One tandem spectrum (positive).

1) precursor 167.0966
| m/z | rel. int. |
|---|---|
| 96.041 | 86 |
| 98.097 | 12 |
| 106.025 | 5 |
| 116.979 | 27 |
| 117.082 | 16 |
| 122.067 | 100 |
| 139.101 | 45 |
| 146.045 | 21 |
Losses from the precursor: CO to 139.101. By mass alone: 98.097 C6H12N+. No formula scored well. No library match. It comes off at 1.9 min.

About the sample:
Source: Micromonospora craterilacus
Instrument: micrOTOF-Q II
Preparation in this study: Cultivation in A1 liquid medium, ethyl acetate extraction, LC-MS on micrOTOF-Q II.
Sample metadata: material: culture extract; medium: A1 liquid medium; extract: ethyl acetate
Title: Dataset Creation from GNPS Molcular Networking - LOTE03
Tags: Marine, Bacteria
